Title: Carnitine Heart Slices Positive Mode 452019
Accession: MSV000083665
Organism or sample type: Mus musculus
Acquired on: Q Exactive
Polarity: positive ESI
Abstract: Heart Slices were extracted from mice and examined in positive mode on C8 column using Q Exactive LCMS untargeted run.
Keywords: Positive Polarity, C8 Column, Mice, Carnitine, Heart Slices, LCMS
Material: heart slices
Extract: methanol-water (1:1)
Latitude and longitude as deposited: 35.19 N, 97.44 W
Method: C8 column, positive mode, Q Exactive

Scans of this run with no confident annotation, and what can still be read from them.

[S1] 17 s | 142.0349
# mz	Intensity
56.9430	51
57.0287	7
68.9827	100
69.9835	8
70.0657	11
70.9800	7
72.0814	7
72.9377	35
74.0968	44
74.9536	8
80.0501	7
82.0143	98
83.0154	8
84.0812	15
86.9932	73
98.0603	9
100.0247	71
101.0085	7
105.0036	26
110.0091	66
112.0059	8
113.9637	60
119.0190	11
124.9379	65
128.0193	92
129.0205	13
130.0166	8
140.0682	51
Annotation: Likely inorganic or metal-containing ion. A better scan would help confirm this. Confidence 0.78.

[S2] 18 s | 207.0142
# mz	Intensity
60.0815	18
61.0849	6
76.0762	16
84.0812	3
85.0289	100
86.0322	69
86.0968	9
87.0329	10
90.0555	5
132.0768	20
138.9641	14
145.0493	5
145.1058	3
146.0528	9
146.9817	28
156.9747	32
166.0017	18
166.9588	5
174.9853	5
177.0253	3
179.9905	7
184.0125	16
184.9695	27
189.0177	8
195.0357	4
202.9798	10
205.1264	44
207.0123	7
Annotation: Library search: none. No confident formula.

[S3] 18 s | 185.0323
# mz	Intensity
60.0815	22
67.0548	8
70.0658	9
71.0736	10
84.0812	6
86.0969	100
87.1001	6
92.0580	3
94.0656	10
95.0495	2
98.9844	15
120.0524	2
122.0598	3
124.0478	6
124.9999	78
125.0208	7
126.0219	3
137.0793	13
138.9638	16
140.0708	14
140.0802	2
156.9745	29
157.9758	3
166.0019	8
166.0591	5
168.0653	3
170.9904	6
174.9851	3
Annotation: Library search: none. No confident formula.

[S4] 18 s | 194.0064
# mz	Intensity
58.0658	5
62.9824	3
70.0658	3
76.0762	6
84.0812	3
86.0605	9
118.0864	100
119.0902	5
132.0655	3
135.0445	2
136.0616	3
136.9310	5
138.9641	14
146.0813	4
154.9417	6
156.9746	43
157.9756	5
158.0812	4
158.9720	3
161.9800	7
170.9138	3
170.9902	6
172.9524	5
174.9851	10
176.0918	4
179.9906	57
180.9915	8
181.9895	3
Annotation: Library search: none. No confident formula.

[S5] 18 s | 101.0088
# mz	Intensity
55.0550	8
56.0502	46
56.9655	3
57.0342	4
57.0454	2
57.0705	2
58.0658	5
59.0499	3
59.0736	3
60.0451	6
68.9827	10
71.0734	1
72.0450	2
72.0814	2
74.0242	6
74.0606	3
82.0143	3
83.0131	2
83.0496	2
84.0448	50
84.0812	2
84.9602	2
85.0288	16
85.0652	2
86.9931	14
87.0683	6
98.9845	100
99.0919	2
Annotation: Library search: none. No confident formula. Precursor loses CH4O to 68.9827.

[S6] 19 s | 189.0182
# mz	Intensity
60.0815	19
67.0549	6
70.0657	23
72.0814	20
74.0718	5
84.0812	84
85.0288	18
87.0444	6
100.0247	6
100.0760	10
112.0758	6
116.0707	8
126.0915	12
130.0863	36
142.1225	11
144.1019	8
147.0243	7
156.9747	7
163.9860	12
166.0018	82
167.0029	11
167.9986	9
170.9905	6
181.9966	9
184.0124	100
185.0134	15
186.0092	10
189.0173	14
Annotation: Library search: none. No confident formula. Fragments with one fitting formula: 85.0288 C4H5O2+. Commonly read as 85.0288 (the acylcarnitine marker), though other structures fit.

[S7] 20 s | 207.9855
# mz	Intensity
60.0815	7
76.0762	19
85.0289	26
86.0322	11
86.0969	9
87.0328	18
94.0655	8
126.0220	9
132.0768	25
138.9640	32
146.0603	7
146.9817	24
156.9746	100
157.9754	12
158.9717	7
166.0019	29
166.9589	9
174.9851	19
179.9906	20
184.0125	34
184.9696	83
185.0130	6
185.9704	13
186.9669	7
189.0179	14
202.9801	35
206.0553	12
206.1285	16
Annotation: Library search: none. No confident formula. Precursor loses CO to 179.9906.

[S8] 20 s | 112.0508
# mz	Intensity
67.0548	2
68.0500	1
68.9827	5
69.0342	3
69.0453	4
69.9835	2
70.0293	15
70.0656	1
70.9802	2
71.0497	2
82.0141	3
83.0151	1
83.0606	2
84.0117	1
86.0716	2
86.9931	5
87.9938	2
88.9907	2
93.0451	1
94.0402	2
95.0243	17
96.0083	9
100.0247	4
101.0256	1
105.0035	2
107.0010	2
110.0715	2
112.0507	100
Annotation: Tentative composition C4H6N3O+.

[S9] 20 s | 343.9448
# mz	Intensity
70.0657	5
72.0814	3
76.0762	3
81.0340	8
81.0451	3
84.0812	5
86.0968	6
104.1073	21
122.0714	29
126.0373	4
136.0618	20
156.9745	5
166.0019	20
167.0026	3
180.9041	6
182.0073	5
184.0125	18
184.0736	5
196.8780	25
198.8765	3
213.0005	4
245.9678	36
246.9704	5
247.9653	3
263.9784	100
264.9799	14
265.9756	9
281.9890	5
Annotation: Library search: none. No confident formula. Fragments with one fitting formula: 122.0714 C6H8N3+, 104.1073 C5H14NO+, 86.0968 C5H12N+, 84.0812 C5H10N+, 81.0340 C5H5O+, 70.0657 C4H8N+. Commonly read as 104.1073 (choline), though other structures fit.

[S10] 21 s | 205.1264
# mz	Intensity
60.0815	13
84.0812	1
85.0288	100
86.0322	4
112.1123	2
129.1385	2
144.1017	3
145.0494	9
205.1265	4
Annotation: The ion is C9H18NO4+. Class: Carboxylic acids and derivatives. The selected precursor is its M+1 isotope peak. Confidence 0.98.

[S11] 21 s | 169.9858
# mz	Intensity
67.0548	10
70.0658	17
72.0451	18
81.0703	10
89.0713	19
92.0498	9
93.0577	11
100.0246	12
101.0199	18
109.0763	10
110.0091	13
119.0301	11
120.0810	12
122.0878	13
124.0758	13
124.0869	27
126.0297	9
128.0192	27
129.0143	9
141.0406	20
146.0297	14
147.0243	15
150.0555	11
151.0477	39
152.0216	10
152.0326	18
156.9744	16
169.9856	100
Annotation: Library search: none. No confident formula.

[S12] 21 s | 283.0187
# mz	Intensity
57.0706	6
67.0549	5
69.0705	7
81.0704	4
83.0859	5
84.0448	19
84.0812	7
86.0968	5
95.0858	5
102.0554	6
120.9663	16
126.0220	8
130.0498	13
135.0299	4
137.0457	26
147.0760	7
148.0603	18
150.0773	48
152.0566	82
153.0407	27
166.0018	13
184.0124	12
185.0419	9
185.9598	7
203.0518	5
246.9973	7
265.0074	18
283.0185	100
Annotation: Likely formula C6H13O9P ([M+Na]+, ion C6H13NaO9P+).

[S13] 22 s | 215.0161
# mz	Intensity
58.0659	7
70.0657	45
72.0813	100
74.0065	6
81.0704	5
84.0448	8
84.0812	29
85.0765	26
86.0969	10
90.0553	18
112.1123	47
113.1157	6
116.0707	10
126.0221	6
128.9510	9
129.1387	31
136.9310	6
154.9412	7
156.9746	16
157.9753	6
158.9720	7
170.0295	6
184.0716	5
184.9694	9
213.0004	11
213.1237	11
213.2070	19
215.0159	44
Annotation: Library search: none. No confident formula.

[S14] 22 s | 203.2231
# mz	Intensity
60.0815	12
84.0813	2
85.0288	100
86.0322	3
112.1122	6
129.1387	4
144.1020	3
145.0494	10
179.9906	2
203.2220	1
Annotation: The ion is C10H27N4+. Much of the strong signal is not assigned to this ion.

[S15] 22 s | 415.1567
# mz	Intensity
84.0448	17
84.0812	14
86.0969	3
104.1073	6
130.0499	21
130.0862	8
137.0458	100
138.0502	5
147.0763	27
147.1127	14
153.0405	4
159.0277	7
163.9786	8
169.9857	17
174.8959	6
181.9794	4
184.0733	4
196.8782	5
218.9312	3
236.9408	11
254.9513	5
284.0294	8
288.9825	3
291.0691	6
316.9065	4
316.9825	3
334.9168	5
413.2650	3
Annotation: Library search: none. Formula candidates: C15H23N6O8+ (71% of fragment height). Fragments with one fitting formula: 147.1127 C6H15N2O2+, 147.0763 C5H11N2O3+, 130.0499 C5H8NO3+, 104.1073 C5H14NO+, 84.0812 C5H10N+, 84.0448 C4H6NO+. Commonly read as 84.0448 (glutamate or glutamine fragment), though other structures fit.

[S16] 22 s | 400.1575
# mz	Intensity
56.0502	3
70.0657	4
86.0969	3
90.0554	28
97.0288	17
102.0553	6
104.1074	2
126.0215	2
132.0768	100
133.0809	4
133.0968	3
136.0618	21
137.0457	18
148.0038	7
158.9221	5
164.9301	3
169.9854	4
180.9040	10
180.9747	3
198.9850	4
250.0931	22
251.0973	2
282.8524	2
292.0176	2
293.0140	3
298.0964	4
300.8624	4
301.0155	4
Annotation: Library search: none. No confident formula. Fragments with one fitting formula: 102.0553 C4H8NO2+, 97.0288 C5H5O2+, 90.0554 C3H8NO2+.

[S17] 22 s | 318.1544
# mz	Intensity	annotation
60.0815	16	C3H10N+
70.0658	5	C4H8N+
83.0496	23	C5H7O+
84.0449	12	C4H6NO+
84.0812	10	C5H10N+
85.0288	83	C4H5O2+
86.0968	9	C5H12N+
103.0392	5	C4H7O3+
111.0443	36	C6H7O2+
123.0440	6	C7H7O2+
130.0498	5	C5H8NO3+
132.1019	4	C6H14NO2+
136.0758	15	C8H10NO+
137.0457	62	C4H9O5+
139.0390	5	C7H7O3+
144.1017	6	C7H14NO2+
165.0545	10	C9H9O3+
169.9857	58
182.0810	20	C9H12NO3+
185.9594	8
196.8785	10
236.9408	18
241.0702	4	C11H13O6+
254.9513	8
277.9173	6
300.1436	100	C14H22NO6+
301.1471	14
318.1541	10	C14H24NO7+ precursor
Annotation: Tentatively the lipid CAR 7:2;O3 (C14H23NO7, [M+H]+). Confidence 0.58.

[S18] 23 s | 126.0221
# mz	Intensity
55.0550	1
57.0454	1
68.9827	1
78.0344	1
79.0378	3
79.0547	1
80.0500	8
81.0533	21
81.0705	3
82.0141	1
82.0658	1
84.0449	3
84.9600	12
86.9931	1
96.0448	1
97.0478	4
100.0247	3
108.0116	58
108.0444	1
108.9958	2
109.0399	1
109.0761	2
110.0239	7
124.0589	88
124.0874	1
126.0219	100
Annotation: The ion is C2H8NO3S+.

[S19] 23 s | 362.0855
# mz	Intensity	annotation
70.0657	4
72.0814	2
81.0339	5	C5H5O+
84.0449	3
84.0812	3
85.0287	2
86.0968	4	C5H12N+
97.0287	13	C5H5O2+
104.1072	2
112.0507	8	C4H6N3O+
113.0000	2
120.9663	3
132.0767	2
132.1020	3
136.0618	100
137.0659	6
152.0565	22
163.9775	4
166.0019	3
169.9856	5	C2H5NO6P+
180.9039	2
184.0122	3
217.0637	2
245.9676	4
263.9782	13
265.0073	4
344.9745	9
362.0840	7	C11H17N5O7P+ precursor
Annotation: Likely formula C11H16N5O7P ([M+H]+, ion C11H17N5O7P+). Confidence 0.93.
Ranked candidates for C11H16N5O7P [M+H]+: COP(=O)(O)OCC1OC(n2cnc3c(N)ncnc32)C(O)C1O 0.30 | COP(=O)(O)OC1C(CO)OC(n2cnc3c(N)ncnc32)C1O 0.04 | none of these 0.66
